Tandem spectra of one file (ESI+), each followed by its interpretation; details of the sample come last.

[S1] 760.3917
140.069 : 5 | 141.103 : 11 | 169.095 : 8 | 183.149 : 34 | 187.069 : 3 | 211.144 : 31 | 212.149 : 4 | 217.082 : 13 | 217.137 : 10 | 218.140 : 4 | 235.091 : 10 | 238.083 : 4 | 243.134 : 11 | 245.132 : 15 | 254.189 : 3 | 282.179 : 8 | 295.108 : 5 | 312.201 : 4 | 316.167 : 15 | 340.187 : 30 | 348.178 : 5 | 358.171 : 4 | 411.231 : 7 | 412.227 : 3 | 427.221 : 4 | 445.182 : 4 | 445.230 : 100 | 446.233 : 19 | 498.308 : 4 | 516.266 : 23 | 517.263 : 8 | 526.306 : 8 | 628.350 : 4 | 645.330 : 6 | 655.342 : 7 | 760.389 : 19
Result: Ion C33H58N7O11S+, likely [M+H]+ of C33H57N7O11S; structure open. Likely class: Polypeptides. RT 3.9 min.
Annotated peaks: m/z 141.103 C7H13N2O+ | m/z 183.149 C10H19N2O+ | m/z 211.144 C11H19N2O2+ | m/z 217.082 C8H13N2O5+ | m/z 217.137 C10H21N2OS+ | m/z 235.091 C12H15N2OS+ | m/z 243.134 C11H19N2O4+ | m/z 445.182 C19H29N2O10+ | m/z 445.230 C19H33N4O8+ | m/z 516.266 C22H38N5O9+ | m/z 760.389 C33H58N7O11S+ precursor

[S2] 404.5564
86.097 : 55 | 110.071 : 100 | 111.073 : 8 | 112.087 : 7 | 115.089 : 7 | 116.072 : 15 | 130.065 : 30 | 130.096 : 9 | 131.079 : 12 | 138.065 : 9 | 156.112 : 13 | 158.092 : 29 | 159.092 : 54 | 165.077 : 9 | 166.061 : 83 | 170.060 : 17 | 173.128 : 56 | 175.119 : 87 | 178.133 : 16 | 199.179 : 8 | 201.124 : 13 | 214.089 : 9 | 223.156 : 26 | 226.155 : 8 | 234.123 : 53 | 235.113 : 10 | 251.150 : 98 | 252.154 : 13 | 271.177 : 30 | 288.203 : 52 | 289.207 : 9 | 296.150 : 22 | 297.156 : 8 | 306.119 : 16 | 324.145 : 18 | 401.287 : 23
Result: By mass alone: 159.092 C10H11N2+, 158.092 C6H12N3O2+, 130.065 C9H8N+, 110.071 C5H8N3+, 86.097 C5H12N+. Possible markers: 159.092 (tryptophan immonium), 130.065 (indole methylene), 110.071 (histidine immonium). RT 3.9 min.

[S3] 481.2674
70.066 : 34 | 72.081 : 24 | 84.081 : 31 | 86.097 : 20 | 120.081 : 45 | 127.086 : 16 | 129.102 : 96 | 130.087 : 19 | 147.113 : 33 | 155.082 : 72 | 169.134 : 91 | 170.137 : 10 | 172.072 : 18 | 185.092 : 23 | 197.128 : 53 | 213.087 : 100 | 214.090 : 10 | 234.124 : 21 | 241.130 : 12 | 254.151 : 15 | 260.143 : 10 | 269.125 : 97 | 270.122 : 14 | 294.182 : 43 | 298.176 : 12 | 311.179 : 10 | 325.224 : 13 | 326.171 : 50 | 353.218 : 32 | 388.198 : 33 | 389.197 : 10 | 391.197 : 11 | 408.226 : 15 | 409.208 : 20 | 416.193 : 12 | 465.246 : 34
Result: By mass alone: 169.134 C9H17N2O+, 147.113 C6H15N2O2+, 130.087 C6H12NO2+, 120.081 C8H10N+, 86.097 C5H12N+, 84.081 C5H10N+, 72.081 C4H10N+, 70.066 C4H8N+. Possible markers: 120.081 (phenylalanine immonium), 86.097 (leucine or isoleucine immonium), 84.081 (lysine or pipecolate immonium). RT 4.0 min.

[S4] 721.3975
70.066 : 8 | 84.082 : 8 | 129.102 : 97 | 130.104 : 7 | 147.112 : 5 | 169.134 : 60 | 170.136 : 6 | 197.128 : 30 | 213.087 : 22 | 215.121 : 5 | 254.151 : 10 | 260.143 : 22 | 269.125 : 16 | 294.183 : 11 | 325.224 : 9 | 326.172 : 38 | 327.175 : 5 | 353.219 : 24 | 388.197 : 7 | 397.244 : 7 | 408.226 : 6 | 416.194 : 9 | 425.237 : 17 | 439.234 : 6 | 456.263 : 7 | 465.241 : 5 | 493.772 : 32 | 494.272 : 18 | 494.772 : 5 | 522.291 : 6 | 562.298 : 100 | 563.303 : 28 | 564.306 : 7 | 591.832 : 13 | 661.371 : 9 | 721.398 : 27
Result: By mass alone: 169.134 C9H17N2O+, 84.082 C5H10N+, 70.066 C4H8N+. RT 4.0 min.

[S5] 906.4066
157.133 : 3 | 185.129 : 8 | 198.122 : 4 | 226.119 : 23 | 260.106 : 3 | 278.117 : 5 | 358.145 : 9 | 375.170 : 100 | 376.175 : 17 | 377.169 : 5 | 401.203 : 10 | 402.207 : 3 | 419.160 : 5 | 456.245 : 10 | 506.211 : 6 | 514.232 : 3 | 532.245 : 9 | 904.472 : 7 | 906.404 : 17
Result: Tentatively CSCCC(NC(=O)C(CCC(N)=O)NC(=O)C1CCCN1C(=O)C(CCSC)NC(=O)C(CC(=O)O)NC(=O)C(NC(=O)C(CC(C)C)NC(=O)C(C)N)C(C)O)C(=O)O or a related isomer (C37H63N9O13S2, [M+H]+). RT 4.0 min.
Candidates for C37H63N9O13S2 [M+H]+, with the chance of each: CSCCC(NC(=O)C(CCC(N)=O)NC(=O)C1CCCN1C(=O)C(CCSC)NC(=O)C(CC(=O)O)NC(=O)C(NC(=O)C(CC(C)C)NC(=O)C(C)N)C(C)O)C(=O)O: 40% | CSCCC(NC(=O)C(CCC(N)=O)NC(=O)C1CCCN1C(=O)C(CCSC)NC(=O)C(CC(=O)O)NC(=O)C(NC(=O)C(C)NC(=O)C(N)CC(C)C)C(C)O)C(=O)O (in silico): 3% | other: 57%
Annotated peaks: m/z 185.129 C9H17N2O2+ | m/z 906.404 C37H64N9O13S2+ precursor

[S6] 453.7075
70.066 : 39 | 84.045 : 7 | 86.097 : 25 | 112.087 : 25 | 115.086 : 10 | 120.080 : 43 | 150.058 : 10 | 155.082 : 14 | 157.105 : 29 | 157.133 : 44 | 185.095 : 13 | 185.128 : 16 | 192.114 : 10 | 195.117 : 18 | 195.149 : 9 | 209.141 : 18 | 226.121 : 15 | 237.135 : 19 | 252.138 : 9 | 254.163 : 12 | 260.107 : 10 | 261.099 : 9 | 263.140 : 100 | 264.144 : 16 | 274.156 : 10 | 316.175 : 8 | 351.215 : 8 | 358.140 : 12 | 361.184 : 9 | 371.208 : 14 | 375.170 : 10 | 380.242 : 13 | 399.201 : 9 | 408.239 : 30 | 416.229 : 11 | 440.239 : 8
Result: By mass alone: 155.082 C7H11N2O2+, 120.080 C8H10N+, 115.086 C5H11N2O+, 112.087 C5H10N3+, 70.066 C4H8N+. Possible markers: 120.080 (phenylalanine immonium), 70.066 (proline immonium). RT 4.0 min.

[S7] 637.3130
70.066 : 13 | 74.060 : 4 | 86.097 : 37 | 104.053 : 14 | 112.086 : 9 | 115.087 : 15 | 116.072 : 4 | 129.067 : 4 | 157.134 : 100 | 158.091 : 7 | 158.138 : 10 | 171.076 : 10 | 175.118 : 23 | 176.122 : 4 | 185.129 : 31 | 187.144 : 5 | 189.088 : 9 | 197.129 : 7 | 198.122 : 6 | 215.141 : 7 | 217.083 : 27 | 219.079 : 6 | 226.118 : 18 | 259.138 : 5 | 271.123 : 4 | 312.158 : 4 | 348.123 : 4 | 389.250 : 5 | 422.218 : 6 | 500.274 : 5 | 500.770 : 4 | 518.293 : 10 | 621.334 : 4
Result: By mass alone: 171.076 C7H11N2O3+, 157.134 C8H17N2O+, 115.087 C5H11N2O+, 86.097 C5H12N+, 70.066 C4H8N+. Possible markers: 86.097 (leucine or isoleucine immonium). RT 4.0 min.

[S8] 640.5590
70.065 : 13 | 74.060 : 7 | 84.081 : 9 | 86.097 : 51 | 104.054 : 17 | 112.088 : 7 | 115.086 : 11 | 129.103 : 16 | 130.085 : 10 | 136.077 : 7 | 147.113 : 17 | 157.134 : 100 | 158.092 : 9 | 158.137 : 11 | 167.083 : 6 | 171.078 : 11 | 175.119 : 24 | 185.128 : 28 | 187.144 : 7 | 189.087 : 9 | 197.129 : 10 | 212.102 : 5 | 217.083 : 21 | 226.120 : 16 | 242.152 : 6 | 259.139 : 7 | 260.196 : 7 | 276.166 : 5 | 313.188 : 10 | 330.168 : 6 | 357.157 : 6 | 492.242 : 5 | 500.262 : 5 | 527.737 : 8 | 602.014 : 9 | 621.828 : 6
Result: By mass alone: 158.092 C6H12N3O2+, 147.113 C6H15N2O2+, 129.103 C6H13N2O+, 115.086 C5H11N2O+, 86.097 C5H12N+, 84.081 C5H10N+, 74.060 C3H8NO+, 70.065 C4H8N+. Possible markers: 86.097 (leucine or isoleucine immonium). RT 4.0 min.

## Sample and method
Organism or sample type: Homo sapiens
Acquired on: maXis
Method: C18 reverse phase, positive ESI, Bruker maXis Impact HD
Material: blood plasma
Extract: ethanol-water (9:1)
Clinical group: healthy
Dataset: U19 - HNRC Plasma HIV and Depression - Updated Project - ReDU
